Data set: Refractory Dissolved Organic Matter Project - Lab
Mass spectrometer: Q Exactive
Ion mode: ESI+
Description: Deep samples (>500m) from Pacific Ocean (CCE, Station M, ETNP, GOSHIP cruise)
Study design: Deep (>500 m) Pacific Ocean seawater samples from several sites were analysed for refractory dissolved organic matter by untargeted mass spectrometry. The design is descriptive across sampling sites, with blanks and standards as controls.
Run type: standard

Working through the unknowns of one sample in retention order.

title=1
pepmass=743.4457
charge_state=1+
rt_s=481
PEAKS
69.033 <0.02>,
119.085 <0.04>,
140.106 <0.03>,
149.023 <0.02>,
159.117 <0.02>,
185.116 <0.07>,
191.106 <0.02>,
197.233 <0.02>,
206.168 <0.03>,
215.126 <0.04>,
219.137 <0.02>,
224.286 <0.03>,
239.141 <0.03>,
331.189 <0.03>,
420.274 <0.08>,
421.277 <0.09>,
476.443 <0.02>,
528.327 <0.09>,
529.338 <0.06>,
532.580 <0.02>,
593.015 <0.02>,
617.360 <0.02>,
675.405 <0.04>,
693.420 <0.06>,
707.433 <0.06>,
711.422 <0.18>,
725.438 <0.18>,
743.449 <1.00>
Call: By mass alone: 159.117 C12H15+, 119.085 C9H11+, 69.033 C4H5O+.

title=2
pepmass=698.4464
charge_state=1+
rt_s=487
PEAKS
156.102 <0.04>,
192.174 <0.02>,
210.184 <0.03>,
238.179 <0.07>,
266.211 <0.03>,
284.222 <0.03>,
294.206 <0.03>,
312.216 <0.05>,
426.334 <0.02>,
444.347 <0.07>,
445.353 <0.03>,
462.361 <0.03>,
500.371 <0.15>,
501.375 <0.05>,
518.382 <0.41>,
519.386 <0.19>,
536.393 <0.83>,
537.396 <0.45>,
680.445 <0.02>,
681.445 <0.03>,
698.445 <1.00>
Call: Precursor loses C6H10O5 to 536.393, C6H12O6 to 518.382. By mass alone: 156.102 C8H14NO2+.

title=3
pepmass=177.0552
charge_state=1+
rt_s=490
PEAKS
107.085 <0.02>,
121.064 <0.02>,
121.101 <0.03>,
131.085 <0.03>,
135.080 <0.04>,
135.117 <0.02>,
149.023 <1.00> "C8H5O3+",
149.059 <0.02>,
149.096 <0.07>,
159.080 <0.05>,
159.116 <0.04>,
167.033 <0.03>
Call: [M+H-H2O]+ of C10H10O4; probably Monoethyl phthalate, CCOC(=O)c1ccccc1C(=O)O or a near isomer.
Chance of each structure for C10H10O4 [M+H-H2O]+: Monoethyl phthalate, CCOC(=O)c1ccccc1C(=O)O, p=0.32; other, p=0.68
